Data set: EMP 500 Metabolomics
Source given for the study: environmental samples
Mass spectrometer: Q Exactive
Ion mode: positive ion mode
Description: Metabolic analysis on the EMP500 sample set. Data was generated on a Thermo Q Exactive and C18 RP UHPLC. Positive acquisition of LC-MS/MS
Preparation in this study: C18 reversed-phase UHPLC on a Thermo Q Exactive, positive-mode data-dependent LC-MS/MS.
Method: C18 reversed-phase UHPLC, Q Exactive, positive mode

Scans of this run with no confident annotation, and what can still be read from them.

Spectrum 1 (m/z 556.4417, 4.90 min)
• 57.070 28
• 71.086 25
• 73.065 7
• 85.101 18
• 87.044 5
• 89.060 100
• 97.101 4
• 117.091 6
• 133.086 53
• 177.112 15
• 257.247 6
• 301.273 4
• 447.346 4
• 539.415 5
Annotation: [M+NH4]+ of C28H58O9; probably Octaethylene glycol monododecyl ether, CCCCCCCCCCCCOCCOCCOCCOCCOCCOCCOCCOCCO or a near isomer. Likely class: Organooxygen compounds.
Peak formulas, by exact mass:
m/z 539.415 C28H59O9+ (NH3 lost)
m/z 257.247 C16H33O2+
m/z 177.112 C8H17O4+
m/z 133.086 C6H13O3+
m/z 117.091 C6H13O2+
m/z 89.060 C4H9O2+
m/z 87.044 C4H7O2+
m/z 85.101 C6H13+
m/z 73.065 C4H9O+
m/z 71.086 C5H11+
m/z 57.070 C4H9+
Candidates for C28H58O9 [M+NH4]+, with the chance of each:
Octaethylene glycol monododecyl ether, CCCCCCCCCCCCOCCOCCOCCOCCOCCOCCOCCOCCO (74%)
none of these (26%)

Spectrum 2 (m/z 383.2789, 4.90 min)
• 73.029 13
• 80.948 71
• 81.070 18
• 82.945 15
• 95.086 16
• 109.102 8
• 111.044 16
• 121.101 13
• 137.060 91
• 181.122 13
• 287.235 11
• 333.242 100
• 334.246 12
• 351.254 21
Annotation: C22H39O5+; most likely C22H38O5 as [M+H]+. No structure assigned.
Peak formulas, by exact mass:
m/z 351.254 C21H35O4+ (CH4O lost)
m/z 333.242 C21H33O3+ (CH6O2 lost)
m/z 181.122 C11H17O2+
m/z 137.060 C8H9O2+
m/z 121.101 C9H13+
m/z 111.044 C6H7O2+
m/z 109.102 C8H13+
m/z 95.086 C7H11+
m/z 81.070 C6H9+
m/z 73.029 C3H5O2+

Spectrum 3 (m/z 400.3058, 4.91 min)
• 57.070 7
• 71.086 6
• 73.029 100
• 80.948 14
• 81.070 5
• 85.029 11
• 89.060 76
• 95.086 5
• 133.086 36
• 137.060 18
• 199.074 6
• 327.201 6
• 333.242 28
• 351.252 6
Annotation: Ion formula probably C22H42NO5+. This scan alone may not settle the call.
Peak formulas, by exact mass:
m/z 351.252 C21H35O4+ (CH7NO lost)
m/z 333.242 C21H33O3+ (CH9NO2 lost)
m/z 137.060 C8H9O2+
m/z 95.086 C7H11+
m/z 85.029 C4H5O2+
m/z 81.070 C6H9+
m/z 73.029 C3H5O2+
m/z 71.086 C5H11+
m/z 57.070 C4H9+

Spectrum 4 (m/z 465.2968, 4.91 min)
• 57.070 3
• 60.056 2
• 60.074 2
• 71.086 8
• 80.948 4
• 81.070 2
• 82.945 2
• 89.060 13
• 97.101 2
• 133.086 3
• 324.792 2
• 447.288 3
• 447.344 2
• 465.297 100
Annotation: Ion formula probably C28H42NaO4+. This ion alone may not settle the call.
Peak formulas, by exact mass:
m/z 465.297 C28H42NaO4+ (precursor)
m/z 447.288 C28H40NaO3+ (H2O lost)
m/z 97.101 C7H13+
m/z 81.070 C6H9+
m/z 71.086 C5H11+
m/z 57.070 C4H9+

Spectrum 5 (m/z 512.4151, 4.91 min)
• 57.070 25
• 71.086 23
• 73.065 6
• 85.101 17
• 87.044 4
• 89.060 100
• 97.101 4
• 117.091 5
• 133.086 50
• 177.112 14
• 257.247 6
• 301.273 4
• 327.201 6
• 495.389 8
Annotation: [M+NH4]+ of C26H54O8; a weak lead is Dodecylheptaglycol, CCCCCCCCCCCCOCCOCCOCCOCCOCCOCCOCCO or something close to it. Likely class: Organooxygen compounds.
Peak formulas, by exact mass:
m/z 495.389 C26H55O8+ (NH3 lost)
m/z 327.201 C14H31O8+
m/z 257.247 C16H33O2+
m/z 177.112 C8H17O4+
m/z 133.086 C6H13O3+
m/z 117.091 C6H13O2+
m/z 89.060 C4H9O2+
m/z 85.101 C6H13+
m/z 73.065 C4H9O+
m/z 71.086 C5H11+
m/z 57.070 C4H9+
Candidates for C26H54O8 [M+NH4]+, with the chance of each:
Dodecylheptaglycol, CCCCCCCCCCCCOCCOCCOCCOCCOCCOCCOCCO (54%)
none of these (46%)

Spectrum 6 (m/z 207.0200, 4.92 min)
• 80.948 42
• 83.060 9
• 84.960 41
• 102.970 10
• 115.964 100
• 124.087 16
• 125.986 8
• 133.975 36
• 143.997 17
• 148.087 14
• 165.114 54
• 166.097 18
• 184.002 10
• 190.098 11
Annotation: Likely inorganic or metal-containing ion. This scan alone may not settle the call.

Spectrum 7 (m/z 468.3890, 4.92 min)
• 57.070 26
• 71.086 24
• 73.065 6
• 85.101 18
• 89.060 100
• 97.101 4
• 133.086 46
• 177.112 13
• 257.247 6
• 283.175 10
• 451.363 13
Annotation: [M+NH4]+ of C24H50O7; a weak lead is Hexaethylene glycol monododecyl ether, CCCCCCCCCCCCOCCOCCOCCOCCOCCOCCO or something close to it. Likely class: Organooxygen compounds.
Peak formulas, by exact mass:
m/z 451.363 C24H51O7+ (NH3 lost)
m/z 283.175 C12H27O7+
m/z 257.247 C16H33O2+
m/z 85.101 C6H13+
m/z 73.065 C4H9O+
m/z 71.086 C5H11+
m/z 57.070 C4H9+
Candidates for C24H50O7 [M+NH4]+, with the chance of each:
Hexaethylene glycol monododecyl ether, CCCCCCCCCCCCOCCOCCOCCOCCOCCOCCO (57%)
none of these (43%)

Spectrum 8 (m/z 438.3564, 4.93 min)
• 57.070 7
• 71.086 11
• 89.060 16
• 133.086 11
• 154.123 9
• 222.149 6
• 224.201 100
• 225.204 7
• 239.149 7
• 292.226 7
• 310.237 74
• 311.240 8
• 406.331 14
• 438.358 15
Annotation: Ion formula probably C26H48NO4+.
Peak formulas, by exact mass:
m/z 438.358 C26H48NO4+ (precursor)
m/z 406.331 C25H44NO3+ (CH4O lost)
m/z 310.237 C18H32NO3+
m/z 292.226 C18H30NO2+
m/z 224.201 C14H26NO+
m/z 222.149 C13H20NO2+
m/z 154.123 C9H16NO+
m/z 71.086 C5H11+
m/z 57.070 C4H9+

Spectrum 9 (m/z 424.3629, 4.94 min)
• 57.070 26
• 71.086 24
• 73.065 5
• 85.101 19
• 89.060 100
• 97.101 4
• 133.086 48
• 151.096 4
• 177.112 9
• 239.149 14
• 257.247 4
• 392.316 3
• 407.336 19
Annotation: [M+NH4]+ of C22H46O6; a weak lead is Laureth-5, CCCCCCCCCCCCOCCOCCOCCOCCOCCO or something close to it. Likely class: Organooxygen compounds.
Peak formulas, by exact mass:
m/z 407.336 C22H47O6+ (NH3 lost)
m/z 239.149 C10H23O6+
m/z 85.101 C6H13+
m/z 73.065 C4H9O+
m/z 71.086 C5H11+
m/z 57.070 C4H9+
Candidates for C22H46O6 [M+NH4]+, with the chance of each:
Laureth-5, CCCCCCCCCCCCOCCOCCOCCOCCOCCO (69%)
CCCCCC(C)CCCCCOCCOCCOCCOCCOCCO (7%)
CCCCCCCCC(C)CCOCCOCCOCCOCCOCCO (6%)
CCCCCCC(C)CCCCOCCOCCOCCOCCOCCO (3%)
none of these (15%)

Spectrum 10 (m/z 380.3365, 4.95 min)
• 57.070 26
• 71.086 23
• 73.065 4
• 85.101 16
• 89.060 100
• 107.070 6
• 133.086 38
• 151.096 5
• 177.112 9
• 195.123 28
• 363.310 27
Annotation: [M+NH4]+ of C20H42O5; probably 3,6,9,12-Tetraoxatetracosan-1-ol, CCCCCCCCCCCCOCCOCCOCCOCCO or a near isomer. Likely class: Organooxygen compounds.
Peak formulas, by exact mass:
m/z 363.310 C20H43O5+ (NH3 lost)
m/z 195.123 C8H19O5+
m/z 151.096 C6H15O4+
m/z 107.070 C4H11O3+
m/z 85.101 C6H13+
m/z 71.086 C5H11+
m/z 57.070 C4H9+
Candidates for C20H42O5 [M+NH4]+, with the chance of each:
3,6,9,12-Tetraoxatetracosan-1-ol, CCCCCCCCCCCCOCCOCCOCCOCCO (80%)
2-[2-[2-[2-(5-methylundecoxy)ethoxy]ethoxy]ethoxy]ethanol, CCCCCCC(C)CCCCOCCOCCOCCOCCO (5%)
none of these (15%)

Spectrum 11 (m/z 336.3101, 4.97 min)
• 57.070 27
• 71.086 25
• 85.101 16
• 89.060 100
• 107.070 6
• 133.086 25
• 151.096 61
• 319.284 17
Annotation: [M+NH4]+ of C18H38O4; probably Triethylene Glycol Monododecyl Ether, CCCCCCCCCCCCOCCOCCOCCO or a near isomer. Likely class: Organooxygen compounds.
Peak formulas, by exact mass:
m/z 319.284 C18H39O4+ (NH3 lost)
m/z 151.096 C6H15O4+
m/z 107.070 C4H11O3+
m/z 85.101 C6H13+
m/z 71.086 C5H11+
m/z 57.070 C4H9+
Candidates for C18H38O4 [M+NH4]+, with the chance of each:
Triethylene Glycol Monododecyl Ether, CCCCCCCCCCCCOCCOCCOCCO (71%)
2-[2-[2-(10-methylundecoxy)ethoxy]ethoxy]ethanol, CC(C)CCCCCCCCCOCCOCCOCCO (6%)
2-[2-[2-(3-methylundecoxy)ethoxy]ethoxy]ethanol, CCCCCCCCC(C)CCOCCOCCOCCO (5%)
2-[2-[2-(9-methylundecoxy)ethoxy]ethoxy]ethanol, CCC(C)CCCCCCCCOCCOCCOCCO (4%)
2-[2-[2-(5-methylundecoxy)ethoxy]ethoxy]ethanol, CCCCCCC(C)CCCCOCCOCCOCCO (3%)
none of these (11%)

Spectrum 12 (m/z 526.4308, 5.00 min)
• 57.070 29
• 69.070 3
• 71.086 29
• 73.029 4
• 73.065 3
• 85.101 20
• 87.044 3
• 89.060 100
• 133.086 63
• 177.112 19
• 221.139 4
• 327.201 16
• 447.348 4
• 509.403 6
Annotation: [M+NH4]+ of C27H56O8; a weak lead is CCCCCCCCCCCCCOCCOCCOCCOCCOCCOCCOCCO or something close to it. Likely class: Organooxygen compounds.
Peak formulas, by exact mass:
m/z 509.403 C27H57O8+ (NH3 lost)
m/z 327.201 C14H31O8+
m/z 85.101 C6H13+
m/z 73.029 C3H5O2+
m/z 71.086 C5H11+
m/z 57.070 C4H9+
Candidates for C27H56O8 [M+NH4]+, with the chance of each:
CCCCCCCCCCCCCOCCOCCOCCOCCOCCOCCOCCO (70%)
CC(C)CCCCCCCCCCOCCOCCOCCOCCOCCOCCOCCO (4%)
none of these (26%)

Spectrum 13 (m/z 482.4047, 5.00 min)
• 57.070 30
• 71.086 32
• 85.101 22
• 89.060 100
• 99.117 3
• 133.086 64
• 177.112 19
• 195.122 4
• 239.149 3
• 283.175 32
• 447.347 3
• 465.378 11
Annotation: C25H56NO7+; most likely C25H52O7 as [M+NH4]+. No structure assigned. Likely class: Organooxygen compounds.
Peak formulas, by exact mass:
m/z 465.378 C25H53O7+ (NH3 lost)
m/z 283.175 C12H27O7+
m/z 195.122 C8H19O5+
m/z 85.101 C6H13+
m/z 71.086 C5H11+
m/z 57.070 C4H9+
Candidates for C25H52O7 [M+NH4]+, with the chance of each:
CCCCCCCCCCCCCOCCOCCOCCOCCOCCOCCO (28%)
CCCCCCCCCCCC(C)OCCOCCOCCOCCOCCOCCO (in silico) (6%)
none of these (66%)

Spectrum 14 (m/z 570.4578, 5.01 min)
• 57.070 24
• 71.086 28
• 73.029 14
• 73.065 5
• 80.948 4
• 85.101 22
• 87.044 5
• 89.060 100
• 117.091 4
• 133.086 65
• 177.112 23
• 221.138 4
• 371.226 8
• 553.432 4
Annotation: [M+NH4]+ of C29H60O9; a weak lead is CCCCCCCCCCCCCOCCOCCOCCOCCOCCOCCOCCOCCO or something close to it. Likely class: Organooxygen compounds.
Peak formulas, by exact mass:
m/z 553.432 C29H61O9+ (NH3 lost)
m/z 371.226 C16H35O9+
m/z 221.138 C10H21O5+
m/z 177.112 C8H17O4+
m/z 133.086 C6H13O3+
m/z 117.091 C6H13O2+
m/z 89.060 C4H9O2+
m/z 87.044 C4H7O2+
m/z 85.101 C6H13+
m/z 73.065 C4H9O+
m/z 73.029 C3H5O2+
m/z 71.086 C5H11+
m/z 57.070 C4H9+
Candidates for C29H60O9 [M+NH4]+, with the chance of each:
CCCCCCCCCCCCCOCCOCCOCCOCCOCCOCCOCCOCCO (41%)
CC(C)CCCCCCCCCCOCCOCCOCCOCCOCCOCCOCCOCCO (10%)
none of these (49%)

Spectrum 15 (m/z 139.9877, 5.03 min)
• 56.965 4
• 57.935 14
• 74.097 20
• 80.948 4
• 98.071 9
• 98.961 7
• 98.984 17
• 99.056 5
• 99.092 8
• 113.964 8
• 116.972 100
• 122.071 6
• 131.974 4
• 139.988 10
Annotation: Likely nickel adduct ion: NiC4H6N2+.

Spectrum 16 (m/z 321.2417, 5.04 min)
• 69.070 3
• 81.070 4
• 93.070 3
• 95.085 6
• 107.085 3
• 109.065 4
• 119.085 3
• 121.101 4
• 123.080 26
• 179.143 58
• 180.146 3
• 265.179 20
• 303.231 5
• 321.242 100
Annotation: Tentatively the lipid FA 20:4;O (C20H32O3, [M+H]+).
Peak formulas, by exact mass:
m/z 321.242 C20H33O3+ (precursor)
m/z 303.231 C20H31O2+ (H2O lost)
m/z 265.179 C16H25O3+ (C4H8 lost)
m/z 179.143 C12H19O+
m/z 123.080 C8H11O+
m/z 121.101 C9H13+
m/z 119.085 C9H11+
m/z 109.065 C7H9O+
m/z 107.085 C8H11+
m/z 95.085 C7H11+
m/z 93.070 C7H9+
m/z 81.070 C6H9+
m/z 69.070 C5H9+

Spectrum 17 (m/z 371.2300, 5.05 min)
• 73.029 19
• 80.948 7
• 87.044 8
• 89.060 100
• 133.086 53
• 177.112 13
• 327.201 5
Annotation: By mass alone: 133.086 C6H13O3+, 89.060 C4H9O2+, 87.044 C4H7O2+, 73.029 C3H5O2+. Commonly read as 133.086 (polyethylene glycol unit), 89.060 (polyethylene glycol unit), though other structures fit.

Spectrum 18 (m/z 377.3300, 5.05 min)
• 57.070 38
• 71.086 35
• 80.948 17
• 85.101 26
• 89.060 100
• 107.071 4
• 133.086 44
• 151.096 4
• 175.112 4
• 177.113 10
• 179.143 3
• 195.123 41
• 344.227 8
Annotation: By mass alone: 133.086 C6H13O3+, 89.060 C4H9O2+, 85.101 C6H13+, 71.086 C5H11+, 57.070 C4H9+. Commonly read as 133.086 (polyethylene glycol unit), 89.060 (polyethylene glycol unit), though other structures fit.

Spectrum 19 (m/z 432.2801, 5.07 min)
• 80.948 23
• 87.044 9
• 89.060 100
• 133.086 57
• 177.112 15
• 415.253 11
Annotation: Likely Nonaethylene glycol, OCCOCCOCCOCCOCCOCCOCCOCCOCCO (C18H38O10, [M+NH4]+). Likely class: Organooxygen compounds.
Peak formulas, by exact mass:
m/z 415.253 C18H39O10+ (NH3 lost)
m/z 177.112 C8H17O4+ (piece *CCOCCOCCOCCO)
m/z 133.086 C6H13O3+ (piece *CCOCCOCCO)
m/z 89.060 C4H9O2+ (piece *CCOCCO)
m/z 87.044 C4H7O2+
Candidates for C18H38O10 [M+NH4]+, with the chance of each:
Nonaethylene glycol, OCCOCCOCCOCCOCCOCCOCCOCCOCCO (86%)
none of these (14%)

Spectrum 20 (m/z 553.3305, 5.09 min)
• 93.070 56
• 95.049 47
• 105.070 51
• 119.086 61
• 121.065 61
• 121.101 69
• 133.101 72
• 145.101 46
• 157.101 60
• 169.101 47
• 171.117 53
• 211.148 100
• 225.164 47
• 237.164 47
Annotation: Formula candidates: C37H45O4+ 0.61. The first would be C37H44O4 as [M+H]+. Under C37H45O4+: main product ions: 237.164 C18H21+, 225.164 C17H21+, 211.148 C16H19+, 171.117 C13H15+, 169.101 C13H13+, 157.101 C12H13+, 145.101 C11H13+, 133.101 C10H13+, 121.101 C9H13+, 121.065 C8H9O+, 119.086 C9H11+, 105.070 C8H9+, 95.049 C6H7O+, 93.070 C7H9+.

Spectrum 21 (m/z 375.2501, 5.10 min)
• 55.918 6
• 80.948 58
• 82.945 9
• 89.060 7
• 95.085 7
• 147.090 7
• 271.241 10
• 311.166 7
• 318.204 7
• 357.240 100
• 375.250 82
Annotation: Ion formula probably C21H36NaO4+.
Peak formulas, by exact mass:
m/z 375.250 C21H36NaO4+ (precursor)
m/z 357.240 C21H34NaO3+ (H2O lost)
m/z 271.241 C20H31+
m/z 95.085 C7H11+
Candidates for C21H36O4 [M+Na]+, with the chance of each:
CCCCCC(C)(O)C=CC1CCC(=O)C1CCCCCCC(=O)O (42%)
none of these (58%)

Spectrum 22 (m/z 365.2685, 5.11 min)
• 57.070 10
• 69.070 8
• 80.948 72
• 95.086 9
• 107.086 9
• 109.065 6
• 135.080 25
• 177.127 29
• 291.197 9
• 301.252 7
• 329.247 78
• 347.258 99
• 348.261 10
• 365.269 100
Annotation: C22H37O4+; most likely C22H36O4 as [M+H]+. No structure assigned. This scan alone may not settle the call.
Peak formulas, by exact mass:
m/z 365.269 C22H37O4+ (precursor)
m/z 347.258 C22H35O3+ (H2O lost)
m/z 329.247 C22H33O2+ (2 H2O lost)
m/z 301.252 C21H33O+ (CH2O2 + H2O lost)
m/z 291.197 C18H27O3+ (C4H10O lost)
m/z 177.127 C12H17O+
m/z 135.080 C9H11O+
m/z 109.065 C7H9O+
m/z 107.086 C8H11+
m/z 95.086 C7H11+
m/z 69.070 C5H9+
m/z 57.070 C4H9+

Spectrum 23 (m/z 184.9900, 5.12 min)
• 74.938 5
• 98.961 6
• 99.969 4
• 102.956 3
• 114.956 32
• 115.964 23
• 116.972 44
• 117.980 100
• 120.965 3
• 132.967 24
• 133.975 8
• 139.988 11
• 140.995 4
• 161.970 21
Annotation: Likely inorganic or metal-containing ion.

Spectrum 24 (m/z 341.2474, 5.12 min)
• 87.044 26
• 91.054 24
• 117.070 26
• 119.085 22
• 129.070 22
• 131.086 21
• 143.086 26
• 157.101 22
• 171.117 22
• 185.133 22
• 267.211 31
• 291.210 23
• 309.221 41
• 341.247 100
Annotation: Tentatively the lipid FA 22:6;O methyl ester (C23H34O3, [M+H-H2O]+).
Peak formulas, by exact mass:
m/z 341.247 C23H33O2+ (precursor)
m/z 309.221 C22H29O+ (CH4O lost)
m/z 291.210 C22H27+ (CH6O2 lost)
m/z 267.211 C20H27+ (C3H6O2 lost)
m/z 185.133 C14H17+
m/z 171.117 C13H15+
m/z 157.101 C12H13+
m/z 143.086 C11H11+
m/z 131.086 C10H11+
m/z 129.070 C10H9+
m/z 119.085 C9H11+
m/z 117.070 C9H9+
m/z 91.054 C7H7+
m/z 87.044 C4H7O2+

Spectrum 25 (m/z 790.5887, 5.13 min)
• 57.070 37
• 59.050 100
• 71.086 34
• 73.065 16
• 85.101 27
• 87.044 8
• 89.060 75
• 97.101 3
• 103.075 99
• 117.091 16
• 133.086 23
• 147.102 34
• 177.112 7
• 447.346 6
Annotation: C39H84NO14+; most likely C39H80O14 as [M+NH4]+. No structure assigned. Likely class: Organooxygen compounds. This scan alone may not settle the call.
Peak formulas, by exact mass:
m/z 177.112 C8H17O4+
m/z 147.102 C7H15O3+
m/z 133.086 C6H13O3+
m/z 117.091 C6H13O2+
m/z 103.075 C5H11O2+
m/z 89.060 C4H9O2+
m/z 87.044 C4H7O2+
m/z 85.101 C6H13+
m/z 73.065 C4H9O+
m/z 71.086 C5H11+
m/z 59.050 C3H7O+
m/z 57.070 C4H9+
Candidates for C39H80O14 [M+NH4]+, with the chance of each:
CCCCCCCCCCCCCOCCOCCOCCOCCOCCOCCOCCOCCOCCOCCOCCOCCOCCO (19%)
CC(C)CCCCCCCCCCOCCOCCOCCOCCOCCOCCOCCOCCOCCOCCOCCOCCOCCO (3%)
none of these (78%)

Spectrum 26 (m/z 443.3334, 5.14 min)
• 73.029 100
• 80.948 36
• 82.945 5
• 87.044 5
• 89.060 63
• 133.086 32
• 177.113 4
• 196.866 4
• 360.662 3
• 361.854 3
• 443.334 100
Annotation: C23H48NaO6+; most likely C23H48O6 as [M+Na]+. No structure assigned. Likely class: Organooxygen compounds. This ion alone may not settle the call.
Peak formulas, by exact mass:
m/z 443.334 C23H48NaO6+ (precursor)
m/z 87.044 C4H7O2+
m/z 73.029 C3H5O2+

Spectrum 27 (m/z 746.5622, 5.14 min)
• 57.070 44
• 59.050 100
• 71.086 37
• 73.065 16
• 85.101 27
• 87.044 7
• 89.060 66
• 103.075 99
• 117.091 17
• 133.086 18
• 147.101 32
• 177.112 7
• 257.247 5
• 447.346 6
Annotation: [M+NH4]+ of C37H76O13; a weak lead is CCCCCCCCCCCCOCCOCCOCCOCCOCCOCCOCCOCCOCCOCCOCCOCCOC or something close to it. Likely class: Organooxygen compounds.
Peak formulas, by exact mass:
m/z 257.247 C16H33O2+
m/z 177.112 C8H17O4+
m/z 147.101 C7H15O3+
m/z 133.086 C6H13O3+
m/z 117.091 C6H13O2+
m/z 103.075 C5H11O2+
m/z 89.060 C4H9O2+
m/z 87.044 C4H7O2+
m/z 85.101 C6H13+
m/z 73.065 C4H9O+
m/z 71.086 C5H11+
m/z 59.050 C3H7O+
m/z 57.070 C4H9+
Candidates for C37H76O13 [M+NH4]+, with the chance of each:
CCCCCCCCCCCCOCCOCCOCCOCCOCCOCCOCCOCCOCCOCCOCCOCCOC (64%)
none of these (36%)

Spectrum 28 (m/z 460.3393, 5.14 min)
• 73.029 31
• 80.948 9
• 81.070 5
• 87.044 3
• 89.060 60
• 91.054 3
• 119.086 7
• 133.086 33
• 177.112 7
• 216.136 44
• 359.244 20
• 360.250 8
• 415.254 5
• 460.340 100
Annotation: Ion formula probably C28H46NO4+. This scan alone may not settle the call.
Peak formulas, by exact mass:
m/z 460.340 C28H46NO4+ (precursor)
m/z 359.244 C22H33NO3+•
m/z 119.086 C9H11+
m/z 91.054 C7H7+
m/z 87.044 C4H7O2+
m/z 81.070 C6H9+
m/z 73.029 C3H5O2+

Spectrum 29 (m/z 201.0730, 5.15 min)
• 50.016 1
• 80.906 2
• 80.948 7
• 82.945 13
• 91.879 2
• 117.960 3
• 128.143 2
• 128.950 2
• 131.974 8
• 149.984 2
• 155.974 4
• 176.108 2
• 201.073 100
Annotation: Likely inorganic or metal-containing ion.
